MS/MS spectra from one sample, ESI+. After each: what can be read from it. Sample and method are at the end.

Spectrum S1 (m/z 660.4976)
87.0454:12 89.0595:100[C4H9O2+] 89.1080:4 99.1144:6 105.0701:20[C8H9+] 117.0900:16[C6H13O2+] 133.0860:25[C6H13O3+] 139.0481:15 153.0875:9 171.1155:16[C13H15+] 221.1406:5 221.1904:17[C15H25O+] 229.0734:12 415.1907:5 503.3012:7 504.3154:8 511.4573:7 643.4657:21[C32H67O12+ loss of NH3] 660.4927:9[C32H70NO12+ (precursor)]
Interpretation: C32H70NO12+; most likely C32H66O12 as [M+NH4]+. No structure assigned. A better scan would help confirm this. RT 606 s.
Candidates for C32H66O12 [M+NH4]+, with the chance of each: 0.43 CCCCCCCCCCOCCOCCOCCOCCOCCOCCOCCOCCOCCOCCOCCO | 0.57 something else

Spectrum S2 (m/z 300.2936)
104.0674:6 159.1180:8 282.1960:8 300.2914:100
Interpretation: Ion formula C18H38NO2+; adduct and structure open. A better scan would help confirm this. RT 595 s.

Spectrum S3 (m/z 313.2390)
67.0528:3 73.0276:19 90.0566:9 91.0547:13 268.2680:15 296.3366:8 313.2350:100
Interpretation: C18H33O4+; most likely C18H32O4 as [M+H]+. No structure assigned. RT 582 s.

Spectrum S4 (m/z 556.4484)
81.0348:31 89.0614:100 95.0468:31 129.0883:49 133.0846:42 177.1118:17[C8H17O4+] 183.1012:64[C10H15O3+] 201.1111:43[C10H17O4+] 203.1271:54[C10H19O4+] 283.1774:37[C15H25NO4+•] 317.1916:19 371.2258:73[C16H35O9+ loss of C12H27N] 372.2242:24[C15H34NO9+ loss of C13H28] 451.3648:5 539.4092:34 539.5699:6
Interpretation: Best ion formula, uncertain: C28H62NO9+. RT 585 s.

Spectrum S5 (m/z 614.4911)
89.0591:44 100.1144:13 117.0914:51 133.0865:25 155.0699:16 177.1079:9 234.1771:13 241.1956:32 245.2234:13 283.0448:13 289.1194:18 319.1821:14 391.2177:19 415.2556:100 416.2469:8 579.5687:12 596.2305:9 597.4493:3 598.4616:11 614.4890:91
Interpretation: Fragments with one fitting formula: 133.0865 C6H13O3+, 117.0914 C6H13O2+, 89.0591 C4H9O2+. RT 599 s.

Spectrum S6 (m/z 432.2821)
73.0647:20[C4H9O+] 89.0570:7 93.0704:8[C7H9+] 95.0493:3 97.0656:18[C6H9O+] 105.0707:7[C8H9+] 133.0861:20[C6H13O3+] 167.0710:8[C9H11O3+] 175.1119:100[C12H15O+] 191.1068:16[C12H15O2+] 289.1779:5 307.1729:9 415.2543:6[C18H39O10+ loss of NH3] 416.2611:4
Interpretation: Best ion formula, uncertain: C18H42NO10+. This spectrum alone may not be enough to confirm it. RT 615 s.
Candidates for C18H38O10 [M+NH4]+, with the chance of each: 0.41 Nonaethylene glycol, OCCOCCOCCOCCOCCOCCOCCOCCOCCO | 0.59 something else

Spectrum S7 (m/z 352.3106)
71.0844:23[C5H11+] 81.0712:7 89.0592:67 133.0843:32 133.1468:6 177.1104:8 186.8499:14 195.1216:100[C8H19O5+ loss of C10H23N] 196.1254:9 236.2921:5 261.2196:6 294.9496:9 335.1968:8 335.2796:9[C18H39O5+ loss of NH3]
Interpretation: [M+NH4]+ of C18H38O5; a weak lead is 2-[2-[2-(2-decoxyethoxy)ethoxy]ethoxy]ethanol, CCCCCCCCCCOCCOCCOCCOCCO or something close to it. Likely class: Organooxygen compounds. A better scan would help confirm this. RT 606 s.
Candidates for C18H38O5 [M+NH4]+, with the chance of each: 0.53 2-[2-[2-(2-decoxyethoxy)ethoxy]ethoxy]ethanol, CCCCCCCCCCOCCOCCOCCOCCO | 0.08 2-[2-[2-[2-(8-methylnonoxy)ethoxy]ethoxy]ethoxy]ethanol, CC(C)CCCCCCCOCCOCCOCCOCCO | 0.39 something else

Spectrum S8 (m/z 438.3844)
85.1005:32[C6H13+] 89.0601:24 133.0645:24[C9H9O+] 133.0848:37 239.1483:100[C10H23O6+ loss of C13H29N] 361.1455:8 421.3487:30
Interpretation: C23H52NO6+; most likely C23H48O6 as [M+NH4]+. No structure assigned. Likely class: Organooxygen compounds. RT 613 s.
Candidates for C23H48O6 [M+NH4]+, with the chance of each: 0.25 2-[2-[2-[2-(2-tridecoxyethoxy)ethoxy]ethoxy]ethoxy]ethanol, CCCCCCCCCCCCCOCCOCCOCCOCCOCCO | 0.75 something else

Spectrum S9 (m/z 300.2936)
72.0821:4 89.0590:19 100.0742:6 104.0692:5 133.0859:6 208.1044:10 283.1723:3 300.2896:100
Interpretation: Best ion formula, uncertain: C18H38NO2+. A better scan would help confirm this. RT 574 s.

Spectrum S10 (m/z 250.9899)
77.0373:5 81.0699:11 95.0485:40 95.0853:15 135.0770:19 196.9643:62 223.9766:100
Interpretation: Neutral losses: HCN to 223.9766. RT 604 s.

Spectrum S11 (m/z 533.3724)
85.1003:7[C6H13+] 89.0049:11 105.0008:3 115.0195:2 144.0180:6 159.0895:4 263.1637:12[C16H23O3+] 533.3673:100[C26H54NaO9+ (precursor)]
Interpretation: Best ion formula, uncertain: C26H54NaO9+. This ion alone may not settle the call. RT 593 s.

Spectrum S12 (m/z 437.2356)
69.0325:17[C4H5O+] 209.1186:10 227.0814:11 239.1443:9[C17H19O+ loss of C10H14O4] 239.2405:4 251.1652:19[C15H23O3+ loss of C12H10O2] 361.2150:16[C25H29O2+ loss of C2H4O3] 437.2328:100[C27H33O5+ (precursor)]
Interpretation: Best ion formula, uncertain: C27H33O5+. RT 615 s.
Candidates for C27H32O5 [M+H]+, with the chance of each: 0.12 CC(=O)C=CC(=O)C1CC2=CC(=O)CCC2(C)C2=CCC3(C)C(CCC34CCC(=O)O4)C21 | 0.88 something else

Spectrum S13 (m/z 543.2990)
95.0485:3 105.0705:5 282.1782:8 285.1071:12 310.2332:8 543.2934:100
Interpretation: Best ion formula, uncertain: C29H44NaO8+. This ion alone may not settle the call. RT 613 s.

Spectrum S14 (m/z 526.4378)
89.0588:23 90.0631:21 125.0591:13[C7H9O2+] 133.0800:9 221.1378:12 227.1177:9 327.1562:2 327.2019:100[C14H31O8+ loss of C13H29N] 469.3347:14 509.4063:13[C27H57O8+ loss of NH3] 526.4325:50[C27H60NO8+ (precursor)]
Interpretation: C27H60NO8+; most likely C27H56O8 as [M+NH4]+. No structure assigned. RT 565 s.
Candidates for C27H56O8 [M+NH4]+, with the chance of each: 0.11 CCCCCCCCCCCCCOCCOCCOCCOCCOCCOCCOCCO | 0.10 CCCCCCCCCCCC(C)OCCOCCOCCOCCOCCOCCOCCO (in silico) | 0.05 CC(C)CCCCCCCCCCOCCOCCOCCOCCOCCOCCOCCO | 0.04 CCCCC(CCCC)(CCCC)OCCOCCOCCOCCOCCOCCOCCO | 0.70 something else

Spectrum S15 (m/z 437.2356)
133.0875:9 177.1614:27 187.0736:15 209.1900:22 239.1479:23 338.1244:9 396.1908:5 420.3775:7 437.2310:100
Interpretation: Best ion formula, uncertain: C27H33O5+. A better scan would help confirm this. RT 564 s.

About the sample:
Acquired on: 6560 Q-TOF LC/MS
Study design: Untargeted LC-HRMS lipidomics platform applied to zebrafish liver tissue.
Sample: run type: pooled QC
Data set: Lipidomics of zebrafish liver tissues
Keywords: lipidomics
